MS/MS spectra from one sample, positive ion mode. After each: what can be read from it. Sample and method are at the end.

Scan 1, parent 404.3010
{"peak_list": [[81.070, 403, "C6H9+"], [95.086, 398, "C7H11+"], [101.060, 463, "C5H9O2+"], [103.076, 288, "C5H11O2+"], [107.085, 277, "C8H11+"], [109.101, 424, "C8H13+"], [111.044, 999, "C6H7O2+"], [115.076, 375, "C6H11O2+"], [121.102, 222, "C9H13+"], [125.096, 424, "C8H13O+"], [129.055, 653], [135.117, 288, "C10H15+"], [143.070, 338, "C7H11O3+"], [147.066, 323], [149.024, 351, "C8H5O3+"], [161.081, 345, "C7H13O4+"], [330.020, 315], [331.018, 222], [331.210, 676], [348.033, 244], [349.028, 220], [386.287, 228]]}
Assignment: Tentative composition C21H42NO6+. Estimated probability 0.61. Retention time: 10.7 min.

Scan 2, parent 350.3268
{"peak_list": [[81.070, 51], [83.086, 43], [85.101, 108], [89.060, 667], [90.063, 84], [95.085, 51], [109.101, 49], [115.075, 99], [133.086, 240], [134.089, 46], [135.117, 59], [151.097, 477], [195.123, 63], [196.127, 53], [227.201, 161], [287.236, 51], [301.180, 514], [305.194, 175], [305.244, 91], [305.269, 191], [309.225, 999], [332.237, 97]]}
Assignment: Tentative composition C19H44NO4+. Retention time: 10.8 min.

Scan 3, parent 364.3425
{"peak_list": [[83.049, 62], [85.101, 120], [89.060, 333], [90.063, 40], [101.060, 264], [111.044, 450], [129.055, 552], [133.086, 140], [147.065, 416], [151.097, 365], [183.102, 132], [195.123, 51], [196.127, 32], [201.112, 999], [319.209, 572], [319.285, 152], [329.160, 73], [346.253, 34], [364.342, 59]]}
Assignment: Tentative composition C20H46NO4+. Retention time: 10.8 min.

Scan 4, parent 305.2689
{"peak_list": [[81.070, 39], [83.086, 57, "C6H11+"], [85.101, 198, "C6H13+"], [89.060, 999], [95.086, 37], [97.101, 35], [107.070, 51, "C4H11O3+"], [109.101, 33], [133.086, 171], [151.097, 393, "C6H15O4+"], [161.042, 69], [163.058, 44], [175.058, 127], [177.074, 39], [189.073, 133], [191.089, 40], [203.089, 103], [217.105, 131], [231.121, 99], [245.135, 67], [287.237, 59]]}
Assignment: [M+H]+ of C17H36O4; a weak lead is 2-[2-(2-undecoxyethoxy)ethoxy]ethanol, CCCCCCCCCCCOCCOCCOCCO or something close to it. Class: Organooxygen compounds. Estimated probability 0.67. Retention time: 10.8 min.
Possible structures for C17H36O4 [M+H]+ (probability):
2-[2-(2-undecoxyethoxy)ethoxy]ethanol, CCCCCCCCCCCOCCOCCOCCO: 0.67
2-[2-[2-(8-methyldecoxy)ethoxy]ethoxy]ethanol, CCC(C)CCCCCCCOCCOCCOCCO: 0.03
not listed: 0.30

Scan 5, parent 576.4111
{"peak_list": [[81.070, 61, "C6H9+"], [83.049, 43, "C5H7O+"], [101.060, 186, "C5H9O2+"], [111.044, 428, "C6H7O2+"], [123.117, 47, "C9H15+"], [129.055, 450], [141.127, 201, "C9H17O+"], [147.065, 252], [159.138, 117, "C9H19O2+"], [183.102, 175, "C10H15O3+"], [201.112, 656, "C10H17O4+"], [213.185, 999, "C13H25O2+"], [215.128, 31], [313.237, 41, "C18H33O4+"], [329.160, 70], [359.243, 55, "C19H35O6+"], [401.217, 161], [413.290, 51, "C23H41O6+"]]}
Assignment: Likely formula C30H54O9 ([M+NH4]+, ion C30H58NO9+). This scan alone may not settle the call. Estimated probability 0.90. Retention time: 10.8 min.
Possible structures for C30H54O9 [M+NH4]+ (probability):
CCCCCCCCc1ccc(OCCOCCOCCOCCOCCOCCOCCOCCO)cc1: 0.11
CCCCCCCCc1ccccc1OCCOCCOCCOCCOCCOCCOCCOCCO: 0.06
Anapoe-X-114, CC(C)(C)CC(C)(C)c1ccc(OCCOCCOCCOCCOCCOCCOCCOCCO)cc1: 0.03
not listed: 0.80

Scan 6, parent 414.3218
{"peak_list": [[85.101, 194, "C6H13+"], [89.060, 544], [93.070, 87, "C7H9+"], [121.065, 678, "C8H9O+"], [133.086, 260], [147.081, 58], [151.097, 146, "C6H15O4+"], [165.091, 457, "C10H13O2+"], [177.112, 63], [183.102, 51, "C10H15O3+"], [209.117, 127, "C12H17O3+"], [247.206, 64], [271.154, 999, "C14H23O5+"], [291.232, 59], [397.295, 82, "C23H41O5+ (loss of NH3)"]]}
Assignment: Likely formula C23H40O5 ([M+NH4]+, ion C23H44NO5+). Estimated probability 1.00. Retention time: 10.8 min.
Possible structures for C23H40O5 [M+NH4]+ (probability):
CCCCCCC(C)(C)c1ccc(OCCOCCOCCOCCO)cc1: 0.30
not listed: 0.70

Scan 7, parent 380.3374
{"peak_list": [[85.101, 339, "C6H13+"], [89.060, 999], [97.101, 35], [99.117, 36], [107.070, 61, "C4H11O3+"], [133.086, 590], [151.097, 100, "C6H15O4+"], [177.112, 129], [195.123, 922, "C8H19O5+"], [277.216, 69], [309.243, 63], [363.311, 591, "C20H43O5+ (loss of NH3)"], [380.332, 387]]}
Assignment: Likely 3,6,9,12-Tetraoxatetracosan-1-ol, CCCCCCCCCCCCOCCOCCOCCOCCO or a close isomer (C20H42O5, [M+NH4]+). Class: Organooxygen compounds. Estimated probability 0.83. Retention time: 10.8 min.
Possible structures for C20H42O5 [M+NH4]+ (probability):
3,6,9,12-Tetraoxatetracosan-1-ol, CCCCCCCCCCCCOCCOCCOCCOCCO: 0.83
2-[2-[2-[2-(3-methylundecoxy)ethoxy]ethoxy]ethoxy]ethanol, CCCCCCCCC(C)CCOCCOCCOCCOCCO: 0.06
not listed: 0.11

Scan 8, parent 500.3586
{"peak_list": [[83.086, 53, "C6H11+"], [95.086, 35], [111.044, 51, "C6H7O2+"], [121.101, 55, "C9H13+"], [129.055, 105], [135.117, 47, "C10H15+"], [147.065, 180], [161.133, 38], [181.122, 999, "C11H17O2+"], [201.164, 47, "C15H21+"], [237.185, 507, "C15H25O2+"]]}
Assignment: Tentative composition C27H50NO7+. Estimated probability 0.71. Retention time: 10.8 min.

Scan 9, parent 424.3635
{"peak_list": [[85.101, 294, "C6H13+"], [89.060, 999], [95.086, 31], [97.101, 37], [99.117, 37], [111.117, 32], [117.055, 73, "C5H9O3+"], [133.086, 656], [143.071, 31], [151.097, 60, "C6H15O4+"], [161.081, 46, "C7H13O4+"], [175.112, 38], [177.112, 114], [195.122, 40], [239.149, 381, "C10H23O6+"], [407.337, 300, "C22H47O6+ (loss of NH3)"]]}
Assignment: Likely Laureth-5, CCCCCCCCCCCCOCCOCCOCCOCCOCCO or a close isomer (C22H46O6, [M+NH4]+). Class: Organooxygen compounds. Estimated probability 0.81. Retention time: 10.8 min.
Possible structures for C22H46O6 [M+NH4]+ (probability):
Laureth-5, CCCCCCCCCCCCOCCOCCOCCOCCOCCO: 0.81
not listed: 0.19

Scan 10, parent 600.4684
{"peak_list": [[87.044, 55, "C4H7O2+"], [89.060, 999, "C4H9O2+"], [133.086, 737, "C6H13O3+"], [151.112, 31], [177.112, 195, "C8H17O4+"], [415.254, 241, "C18H39O10+"]]}
Assignment: Likely Polidocanol, CCCCCCCCCCCCOCCOCCOCCOCCOCCOCCOCCOCCOCCO or a close isomer (C30H62O10, [M+NH4]+). Class: Organooxygen compounds. Estimated probability 0.86. Retention time: 10.9 min.
Possible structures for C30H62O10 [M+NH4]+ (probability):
Polidocanol, CCCCCCCCCCCCOCCOCCOCCOCCOCCOCCOCCOCCOCCO: 0.86
not listed: 0.14

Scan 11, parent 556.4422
{"peak_list": [[87.044, 44, "C4H7O2+"], [89.060, 999, "C4H9O2+"], [133.086, 683, "C6H13O3+"], [177.112, 198, "C8H17O4+"], [283.176, 38], [327.201, 36], [371.228, 285, "C16H35O9+"]]}
Assignment: Likely Octaethylene glycol monododecyl ether, CCCCCCCCCCCCOCCOCCOCCOCCOCCOCCOCCOCCO or a close isomer (C28H58O9, [M+NH4]+). Estimated probability 0.75. Retention time: 10.9 min.
Possible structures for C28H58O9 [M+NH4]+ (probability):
Octaethylene glycol monododecyl ether, CCCCCCCCCCCCOCCOCCOCCOCCOCCOCCOCCOCCO: 0.75
not listed: 0.25

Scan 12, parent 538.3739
{"peak_list": [[83.049, 191, "C5H7O+"], [91.054, 200, "C7H7+"], [93.070, 177, "C7H9+"], [101.060, 438, "C5H9O2+"], [105.070, 910, "C8H9+"], [111.044, 999, "C6H7O2+"], [115.075, 215, "C6H11O2+"], [119.086, 280, "C9H11+"], [129.055, 722], [133.101, 169, "C10H13+"], [143.070, 610, "C7H11O3+"], [147.065, 319], [159.117, 212, "C12H15+"], [161.081, 595, "C7H13O4+"], [161.133, 289, "C12H17+"], [183.102, 180, "C10H15O3+"], [201.112, 160, "C10H17O4+"], [215.128, 851, "C11H19O4+"], [282.279, 212, "C18H36NO+"], [283.283, 273], [361.238, 159], [538.374, 313, "precursor"]]}
Assignment: Tentative composition C28H53NNaO7+. This ion alone may not settle the call. Estimated probability 0.69. Retention time: 10.9 min.

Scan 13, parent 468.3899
{"peak_list": [[89.060, 743], [133.086, 490], [143.070, 38], [161.081, 52, "C7H13O4+"], [177.112, 129], [195.123, 33], [219.174, 999, "C15H23O+"], [239.149, 33], [283.175, 430, "C12H27O7+"]]}
Assignment: Likely formula C24H50O7 ([M+NH4]+, ion C24H54NO7+). Class: Organooxygen compounds. Estimated probability 0.80. Retention time: 10.9 min.
Possible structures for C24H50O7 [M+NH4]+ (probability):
Hexaethylene glycol monododecyl ether, CCCCCCCCCCCCOCCOCCOCCOCCOCCOCCO: 0.38
CCCCCCCCCCC(C)OCCOCCOCCOCCOCCOCCO (in silico): 0.05
not listed: 0.57

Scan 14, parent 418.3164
{"peak_list": [[83.049, 49, "C5H7O+"], [101.060, 201, "C5H9O2+"], [111.044, 510, "C6H7O2+"], [129.055, 527], [147.065, 194], [183.102, 256, "C10H15O3+"], [201.112, 999, "C10H17O4+"], [255.159, 58], [311.149, 38], [329.160, 123], [401.217, 295]]}
Assignment: Likely formula C22H40O6 ([M+NH4]+, ion C22H44NO6+). Estimated probability 0.80. Retention time: 11.0 min.

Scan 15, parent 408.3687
{"peak_list": [[85.101, 103, "C6H13+"], [89.060, 732], [107.070, 45, "C4H11O3+"], [133.086, 393], [151.097, 61, "C6H15O4+"], [177.112, 115], [195.123, 450, "C8H19O5+"], [251.047, 108], [257.248, 54], [335.241, 65], [363.311, 999, "C20H43O5+ (loss of C2H7N)"], [408.368, 241, "precursor"]]}
Assignment: [M+NH4]+ of C22H46O5; a weak lead is 2-[2-[2-(2-tetradecoxyethoxy)ethoxy]ethoxy]ethanol, CCCCCCCCCCCCCCOCCOCCOCCOCCO or something close to it. Estimated probability 0.50. Retention time: 11.0 min.
Possible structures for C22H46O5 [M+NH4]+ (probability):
2-[2-[2-(2-tetradecoxyethoxy)ethoxy]ethoxy]ethanol, CCCCCCCCCCCCCCOCCOCCOCCOCCO: 0.24
not listed: 0.76

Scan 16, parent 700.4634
{"peak_list": [[83.086, 72, "C6H11+"], [95.086, 31], [111.044, 48, "C6H7O2+"], [121.101, 58, "C9H13+"], [125.060, 34], [129.055, 63], [135.117, 59, "C10H15+"], [147.065, 62], [181.122, 999, "C11H17O2+"], [201.112, 170, "C10H17O4+"], [237.185, 353, "C15H25O2+"], [329.160, 78, "C16H25O7+"], [401.218, 50, "C20H33O8+"]]}
Assignment: Likely formula C37H62O11 ([M+NH4]+, ion C37H66NO11+). Estimated probability 0.77. Retention time: 11.0 min.

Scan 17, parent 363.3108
{"peak_list": [[85.101, 177, "C6H13+"], [89.060, 999], [97.101, 33], [107.070, 57, "C4H11O3+"], [133.086, 393], [151.097, 59, "C6H15O4+"], [177.113, 66], [195.123, 218, "C8H19O5+"], [251.047, 33], [261.185, 124], [322.228, 36], [346.159, 56], [363.311, 42, "precursor"]]}
Assignment: [M+H]+ of C20H42O5; a weak lead is 3,6,9,12-Tetraoxatetracosan-1-ol, CCCCCCCCCCCCOCCOCCOCCOCCO or something close to it. Estimated probability 0.57. Retention time: 11.0 min.
Possible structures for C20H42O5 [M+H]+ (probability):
3,6,9,12-Tetraoxatetracosan-1-ol, CCCCCCCCCCCCOCCOCCOCCOCCO: 0.30
2-[2-[2-[2-(3-methylundecoxy)ethoxy]ethoxy]ethoxy]ethanol, CCCCCCCCC(C)CCOCCOCCOCCOCCO: 0.03
not listed: 0.67

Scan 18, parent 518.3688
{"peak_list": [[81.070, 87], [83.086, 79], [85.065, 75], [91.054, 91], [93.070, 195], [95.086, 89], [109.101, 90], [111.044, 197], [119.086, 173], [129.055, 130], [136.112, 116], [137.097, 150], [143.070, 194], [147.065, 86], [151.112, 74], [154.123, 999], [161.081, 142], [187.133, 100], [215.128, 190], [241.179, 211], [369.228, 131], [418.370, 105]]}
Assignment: Candidate ion formulas, none certain: C27H52NO8+ 0.77. Assuming C27H52NO8+: fragments: 241.179 C14H25O3+, 215.128 C11H19O4+, 187.133 C10H19O3+, 161.081 C7H13O4+, 154.123 C9H16NO+, 151.112 C10H15O+, 143.070 C7H11O3+, 137.097 C9H13O+, 119.086 C9H11+, 111.044 C6H7O2+, 109.101 C8H13+, 95.086 C7H11+, 93.070 C7H9+, 91.054 C7H7+, 85.065 C5H9O+, 83.086 C6H11+, 81.070 C6H9+. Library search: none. Retention time: 11.0 min.

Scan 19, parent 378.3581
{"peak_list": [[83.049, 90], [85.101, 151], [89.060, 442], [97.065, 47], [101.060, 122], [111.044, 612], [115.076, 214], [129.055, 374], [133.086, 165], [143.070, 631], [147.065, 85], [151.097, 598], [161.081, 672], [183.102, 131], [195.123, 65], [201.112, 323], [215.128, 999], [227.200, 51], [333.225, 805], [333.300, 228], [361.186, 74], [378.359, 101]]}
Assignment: Tentative composition C21H48NO4+. Retention time: 11.0 min.

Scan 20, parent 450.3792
{"peak_list": [[83.049, 90, "C5H7O+"], [97.065, 43, "C6H9O+"], [101.060, 165, "C5H9O2+"], [109.101, 168, "C8H13+"], [111.044, 677, "C6H7O2+"], [115.075, 191, "C6H11O2+"], [127.112, 445, "C8H15O+"], [129.055, 498], [143.070, 607, "C7H11O3+"], [145.122, 728, "C8H17O2+"], [147.065, 163], [149.023, 287], [155.071, 92, "C8H11O3+"], [161.081, 694, "C7H13O4+"], [183.102, 189, "C10H15O3+"], [187.097, 145, "C9H15O4+"], [201.112, 419, "C10H17O4+"], [215.128, 999, "C11H19O4+"], [233.139, 52, "C11H21O5+"], [261.134, 39], [361.187, 102], [447.349, 31]]}
Assignment: Tentative composition C24H52NO6+. This scan alone may not settle the call. Estimated probability 0.72. Retention time: 11.1 min.

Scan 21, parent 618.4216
{"peak_list": [[81.070, 87, "C6H9+"], [83.049, 54, "C5H7O+"], [101.060, 104, "C5H9O2+"], [111.044, 488, "C6H7O2+"], [115.075, 93, "C6H11O2+"], [123.117, 76, "C9H15+"], [129.055, 348], [141.127, 162, "C9H17O+"], [143.070, 276, "C7H11O3+"], [147.065, 154], [159.138, 74, "C9H19O2+"], [161.081, 327, "C7H13O4+"], [183.102, 252, "C10H15O3+"], [201.112, 426, "C10H17O4+"], [213.185, 999, "C13H25O2+"], [215.128, 698, "C11H19O4+"], [255.159, 37], [329.160, 54, "C16H25O7+"], [361.187, 50, "C17H29O8+"], [401.217, 263, "C20H33O8+"], [413.291, 80, "C23H41O6+"], [618.422, 321, "precursor"]]}
Assignment: Likely formula C32H56O10 ([M+NH4]+, ion C32H60NO10+). Estimated probability 0.85. Retention time: 11.1 min.

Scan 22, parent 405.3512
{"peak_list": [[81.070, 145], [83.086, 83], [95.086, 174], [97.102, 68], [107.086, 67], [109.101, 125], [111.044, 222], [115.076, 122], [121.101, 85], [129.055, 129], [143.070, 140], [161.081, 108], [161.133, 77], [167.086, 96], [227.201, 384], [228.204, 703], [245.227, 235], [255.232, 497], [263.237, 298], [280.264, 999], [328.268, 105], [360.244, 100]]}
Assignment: Fragments with one fitting formula: 161.133 C12H17+, 161.081 C7H13O4+, 143.070 C7H11O3+, 121.101 C9H13+, 115.076 C6H11O2+, 111.044 C6H7O2+, 109.101 C8H13+, 107.086 C8H11+, 97.102 C7H13+, 95.086 C7H11+, 83.086 C6H11+, 81.070 C6H9+. No formula scored well. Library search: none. Retention time: 11.1 min.

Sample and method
Source given for the study: environmental samples
Acquired on: Q Exactive
Study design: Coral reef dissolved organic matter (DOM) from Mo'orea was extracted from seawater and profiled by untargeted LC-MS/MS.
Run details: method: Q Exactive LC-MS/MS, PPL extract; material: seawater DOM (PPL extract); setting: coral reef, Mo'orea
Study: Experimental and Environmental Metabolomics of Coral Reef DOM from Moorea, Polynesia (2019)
